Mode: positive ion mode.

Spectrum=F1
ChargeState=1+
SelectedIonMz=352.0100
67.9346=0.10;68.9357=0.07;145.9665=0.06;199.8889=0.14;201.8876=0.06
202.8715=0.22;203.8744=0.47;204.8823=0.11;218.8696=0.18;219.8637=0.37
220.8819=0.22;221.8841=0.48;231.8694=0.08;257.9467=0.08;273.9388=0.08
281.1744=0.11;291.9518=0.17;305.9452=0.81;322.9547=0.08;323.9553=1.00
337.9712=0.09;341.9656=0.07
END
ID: Reads as inorganic or metal-containing ion. Confidence 0.80. RT 17.9 min. Energy setting: 32.

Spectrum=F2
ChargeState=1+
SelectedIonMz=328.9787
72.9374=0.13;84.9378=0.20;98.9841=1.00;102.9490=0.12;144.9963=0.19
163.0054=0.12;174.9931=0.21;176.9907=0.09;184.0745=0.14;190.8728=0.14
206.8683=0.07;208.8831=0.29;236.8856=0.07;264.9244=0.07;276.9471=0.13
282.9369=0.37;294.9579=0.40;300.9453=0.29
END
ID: Reads as inorganic or metal-containing ion. Confidence 0.80. RT 17.9 min. Energy setting: 32.

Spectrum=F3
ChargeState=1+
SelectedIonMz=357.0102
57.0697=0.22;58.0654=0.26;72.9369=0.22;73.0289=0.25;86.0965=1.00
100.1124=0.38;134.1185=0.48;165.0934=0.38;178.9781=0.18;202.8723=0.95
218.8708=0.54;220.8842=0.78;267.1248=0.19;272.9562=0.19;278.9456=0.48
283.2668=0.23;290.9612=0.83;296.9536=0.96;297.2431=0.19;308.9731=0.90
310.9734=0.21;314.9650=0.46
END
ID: Reads as inorganic or metal-containing ion. Confidence 0.80. RT 17.9 min. Energy setting: 32.

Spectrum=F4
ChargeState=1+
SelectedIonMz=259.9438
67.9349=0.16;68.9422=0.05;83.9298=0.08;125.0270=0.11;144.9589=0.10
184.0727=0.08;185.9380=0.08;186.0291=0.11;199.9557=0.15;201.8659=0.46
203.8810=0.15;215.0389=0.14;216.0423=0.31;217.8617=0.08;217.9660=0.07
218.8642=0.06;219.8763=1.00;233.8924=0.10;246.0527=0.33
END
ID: Reads as inorganic or metal-containing ion. Confidence 0.80. RT 17.9 min. Energy setting: 32.

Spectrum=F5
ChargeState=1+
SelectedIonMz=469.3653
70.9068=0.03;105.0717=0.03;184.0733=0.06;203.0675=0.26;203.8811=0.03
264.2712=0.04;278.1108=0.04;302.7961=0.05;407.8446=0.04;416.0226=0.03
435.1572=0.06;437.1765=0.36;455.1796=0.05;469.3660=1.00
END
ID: The ion is C29H50NaO3+. Another ion of the same compound would help confirm this. RT 17.9 min. Energy setting: 32.

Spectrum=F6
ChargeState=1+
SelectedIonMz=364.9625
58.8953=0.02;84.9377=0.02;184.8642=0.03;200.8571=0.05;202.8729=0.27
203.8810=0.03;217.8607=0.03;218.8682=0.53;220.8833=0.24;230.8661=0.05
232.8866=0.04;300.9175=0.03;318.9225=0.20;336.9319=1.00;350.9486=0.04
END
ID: Reads as inorganic or metal-containing ion. Confidence 0.80. RT 17.9 min. Energy setting: 32.

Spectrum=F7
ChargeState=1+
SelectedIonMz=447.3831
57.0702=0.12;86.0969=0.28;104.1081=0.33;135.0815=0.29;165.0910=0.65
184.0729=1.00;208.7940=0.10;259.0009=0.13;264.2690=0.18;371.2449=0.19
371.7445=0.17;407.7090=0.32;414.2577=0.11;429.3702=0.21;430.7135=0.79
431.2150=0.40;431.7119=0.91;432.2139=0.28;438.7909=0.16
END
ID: Low-mass fragments fit 86.0969 C5H12N+, 57.0702 C4H9+. RT 17.9 min. Energy setting: 32.

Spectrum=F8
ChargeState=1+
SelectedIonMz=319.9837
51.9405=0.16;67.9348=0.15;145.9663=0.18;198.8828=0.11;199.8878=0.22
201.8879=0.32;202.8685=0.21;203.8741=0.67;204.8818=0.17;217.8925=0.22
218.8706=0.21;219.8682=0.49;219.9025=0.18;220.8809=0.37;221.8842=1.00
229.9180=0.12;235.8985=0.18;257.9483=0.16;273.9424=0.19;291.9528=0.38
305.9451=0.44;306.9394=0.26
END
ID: Reads as inorganic or metal-containing ion. Confidence 0.80. RT 17.9 min. Energy setting: 32.

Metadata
Source: Homo sapiens
MS platform: Thermo Q Exactive HF-X Orbitrap
Preparation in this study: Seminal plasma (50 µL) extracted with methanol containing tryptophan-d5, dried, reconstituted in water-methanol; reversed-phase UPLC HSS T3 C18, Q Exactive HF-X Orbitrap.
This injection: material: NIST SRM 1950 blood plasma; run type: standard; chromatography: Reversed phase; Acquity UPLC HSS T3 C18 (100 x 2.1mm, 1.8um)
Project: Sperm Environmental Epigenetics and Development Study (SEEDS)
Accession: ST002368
